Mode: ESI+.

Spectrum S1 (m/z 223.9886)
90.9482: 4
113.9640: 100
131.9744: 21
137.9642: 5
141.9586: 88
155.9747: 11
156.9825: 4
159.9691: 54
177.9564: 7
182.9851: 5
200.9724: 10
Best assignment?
Likely inorganic or metal-containing ion. Observed at 789 s.

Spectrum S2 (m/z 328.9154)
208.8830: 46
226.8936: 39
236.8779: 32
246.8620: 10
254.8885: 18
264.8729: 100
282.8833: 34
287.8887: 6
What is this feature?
Likely inorganic or metal-containing ion. Observed at 790 s.

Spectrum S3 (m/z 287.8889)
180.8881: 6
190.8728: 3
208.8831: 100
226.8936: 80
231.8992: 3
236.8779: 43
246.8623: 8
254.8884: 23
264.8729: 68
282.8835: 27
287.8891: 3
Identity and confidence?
Likely inorganic or metal-containing ion. Observed at 790 s.

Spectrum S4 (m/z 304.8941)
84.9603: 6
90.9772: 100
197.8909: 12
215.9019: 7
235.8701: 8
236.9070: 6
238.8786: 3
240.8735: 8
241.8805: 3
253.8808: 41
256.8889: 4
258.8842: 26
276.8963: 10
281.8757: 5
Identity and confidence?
Likely inorganic or metal-containing ion. Observed at 790 s.

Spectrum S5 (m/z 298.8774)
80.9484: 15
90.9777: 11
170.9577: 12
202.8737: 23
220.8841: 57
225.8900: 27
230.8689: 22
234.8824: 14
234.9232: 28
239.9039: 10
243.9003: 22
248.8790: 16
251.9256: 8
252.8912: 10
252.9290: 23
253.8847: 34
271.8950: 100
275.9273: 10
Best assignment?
Likely inorganic or metal-containing ion. Observed at 791 s.

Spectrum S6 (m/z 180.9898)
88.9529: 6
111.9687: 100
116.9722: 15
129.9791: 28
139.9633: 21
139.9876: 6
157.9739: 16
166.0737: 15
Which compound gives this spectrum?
Likely inorganic or metal-containing ion. Observed at 791 s.

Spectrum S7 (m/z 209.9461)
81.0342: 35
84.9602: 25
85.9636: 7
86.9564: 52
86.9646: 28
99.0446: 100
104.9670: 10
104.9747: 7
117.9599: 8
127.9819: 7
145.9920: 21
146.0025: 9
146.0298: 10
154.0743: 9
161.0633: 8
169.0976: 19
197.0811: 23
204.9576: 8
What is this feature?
Likely inorganic or metal-containing ion. A better scan would help confirm this. Observed at 791 s.

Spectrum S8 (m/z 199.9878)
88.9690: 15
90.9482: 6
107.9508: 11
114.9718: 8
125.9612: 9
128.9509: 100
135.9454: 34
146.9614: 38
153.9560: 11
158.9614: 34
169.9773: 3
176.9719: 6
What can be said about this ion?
Likely inorganic or metal-containing ion. Observed at 792 s.

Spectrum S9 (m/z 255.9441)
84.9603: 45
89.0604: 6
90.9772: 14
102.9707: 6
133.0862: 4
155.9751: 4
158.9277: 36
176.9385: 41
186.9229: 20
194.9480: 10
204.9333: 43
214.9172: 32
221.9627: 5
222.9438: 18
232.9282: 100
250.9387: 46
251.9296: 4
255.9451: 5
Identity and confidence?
Likely inorganic or metal-containing ion. Observed at 793 s.

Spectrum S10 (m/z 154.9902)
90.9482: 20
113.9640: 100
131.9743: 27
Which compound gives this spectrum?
Likely inorganic or metal-containing ion. Observed at 793 s.

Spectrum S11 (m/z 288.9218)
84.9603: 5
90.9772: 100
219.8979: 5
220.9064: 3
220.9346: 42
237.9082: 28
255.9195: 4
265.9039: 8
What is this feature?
Likely inorganic or metal-containing ion. Observed at 794 s.

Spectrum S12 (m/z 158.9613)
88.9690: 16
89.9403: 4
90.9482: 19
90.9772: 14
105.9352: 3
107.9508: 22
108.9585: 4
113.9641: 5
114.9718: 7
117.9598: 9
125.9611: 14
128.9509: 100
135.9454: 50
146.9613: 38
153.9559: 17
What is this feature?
Likely inorganic or metal-containing ion. Observed at 794 s.

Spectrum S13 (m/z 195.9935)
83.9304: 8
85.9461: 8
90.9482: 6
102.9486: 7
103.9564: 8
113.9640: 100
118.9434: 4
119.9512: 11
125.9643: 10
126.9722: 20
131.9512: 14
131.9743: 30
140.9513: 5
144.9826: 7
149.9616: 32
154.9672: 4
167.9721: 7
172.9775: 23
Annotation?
Likely inorganic or metal-containing ion. Observed at 794 s.

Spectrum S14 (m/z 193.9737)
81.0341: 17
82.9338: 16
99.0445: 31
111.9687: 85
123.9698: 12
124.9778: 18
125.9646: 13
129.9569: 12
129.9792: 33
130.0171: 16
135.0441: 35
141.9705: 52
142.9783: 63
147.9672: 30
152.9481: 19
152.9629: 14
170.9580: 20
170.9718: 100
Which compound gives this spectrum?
Likely inorganic or metal-containing ion. Observed at 796 s.

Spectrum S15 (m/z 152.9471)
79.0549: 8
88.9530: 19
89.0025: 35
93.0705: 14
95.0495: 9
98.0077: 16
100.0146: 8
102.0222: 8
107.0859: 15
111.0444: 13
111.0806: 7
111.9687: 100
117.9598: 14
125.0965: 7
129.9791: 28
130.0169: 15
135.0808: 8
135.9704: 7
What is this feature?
Formula: undetermined. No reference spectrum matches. Observed at 799 s.

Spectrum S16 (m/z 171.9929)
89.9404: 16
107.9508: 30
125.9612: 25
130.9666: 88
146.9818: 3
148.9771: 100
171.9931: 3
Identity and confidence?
Likely inorganic or metal-containing ion. Observed at 801 s.

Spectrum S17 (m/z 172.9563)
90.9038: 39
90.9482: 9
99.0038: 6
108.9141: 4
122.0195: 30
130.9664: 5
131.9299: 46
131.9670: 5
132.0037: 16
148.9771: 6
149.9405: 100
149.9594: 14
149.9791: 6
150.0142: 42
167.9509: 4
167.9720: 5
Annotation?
Likely iron adduct ion: FeC4H6N2Cl+. Observed at 802 s.

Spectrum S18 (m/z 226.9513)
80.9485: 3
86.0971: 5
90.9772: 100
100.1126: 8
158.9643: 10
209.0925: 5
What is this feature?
Likely salt cluster ion: C3H3O6Na4+. Observed at 803 s.

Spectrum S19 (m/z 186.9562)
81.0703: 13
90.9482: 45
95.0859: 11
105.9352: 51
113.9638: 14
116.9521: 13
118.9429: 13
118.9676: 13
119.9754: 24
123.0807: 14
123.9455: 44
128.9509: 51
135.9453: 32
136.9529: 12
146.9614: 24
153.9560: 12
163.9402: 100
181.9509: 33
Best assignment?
Likely inorganic or metal-containing ion. Observed at 825 s.

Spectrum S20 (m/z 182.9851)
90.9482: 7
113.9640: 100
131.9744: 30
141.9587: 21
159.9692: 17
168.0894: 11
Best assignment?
Likely inorganic or metal-containing ion. Observed at 829 s.

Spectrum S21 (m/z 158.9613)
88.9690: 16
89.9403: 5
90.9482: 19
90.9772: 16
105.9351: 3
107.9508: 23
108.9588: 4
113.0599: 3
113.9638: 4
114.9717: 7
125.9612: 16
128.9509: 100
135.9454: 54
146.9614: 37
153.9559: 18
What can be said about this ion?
Likely inorganic or metal-containing ion. Observed at 832 s.

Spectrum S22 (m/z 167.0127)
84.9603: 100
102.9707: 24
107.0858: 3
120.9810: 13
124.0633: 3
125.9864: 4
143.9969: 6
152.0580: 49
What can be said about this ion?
Likely inorganic or metal-containing ion. Observed at 841 s.

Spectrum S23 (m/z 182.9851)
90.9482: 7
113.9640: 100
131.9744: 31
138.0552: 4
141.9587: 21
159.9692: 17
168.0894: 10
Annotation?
Likely inorganic or metal-containing ion. Observed at 860 s.

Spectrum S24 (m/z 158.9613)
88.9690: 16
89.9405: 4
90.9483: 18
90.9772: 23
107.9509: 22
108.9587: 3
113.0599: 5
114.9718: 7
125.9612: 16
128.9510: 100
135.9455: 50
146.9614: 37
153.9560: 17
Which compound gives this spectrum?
Likely inorganic or metal-containing ion. Observed at 869 s.

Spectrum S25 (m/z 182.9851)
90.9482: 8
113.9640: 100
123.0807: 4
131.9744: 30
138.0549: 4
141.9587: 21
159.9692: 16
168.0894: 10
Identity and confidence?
Likely iron adduct ion: FeC5H7N2O2+. A better scan would help confirm this. Observed at 886 s.

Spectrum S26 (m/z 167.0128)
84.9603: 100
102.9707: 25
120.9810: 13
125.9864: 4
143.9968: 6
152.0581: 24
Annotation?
Likely inorganic or metal-containing ion. Observed at 889 s.

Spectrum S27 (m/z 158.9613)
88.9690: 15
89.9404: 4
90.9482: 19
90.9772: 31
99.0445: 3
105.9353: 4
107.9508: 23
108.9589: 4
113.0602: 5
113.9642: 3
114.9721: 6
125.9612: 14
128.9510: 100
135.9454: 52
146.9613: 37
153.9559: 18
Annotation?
Likely inorganic or metal-containing ion. Observed at 890 s.

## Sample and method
Study organism: Lingulodinium
Instrument: Q Exactive
Preparation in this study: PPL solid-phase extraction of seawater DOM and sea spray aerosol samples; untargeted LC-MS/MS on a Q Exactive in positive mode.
Sample: setting: coastal pier, red tide bloom; material: seawater dissolved organic matter (PPL extracted); method: positive mode
Data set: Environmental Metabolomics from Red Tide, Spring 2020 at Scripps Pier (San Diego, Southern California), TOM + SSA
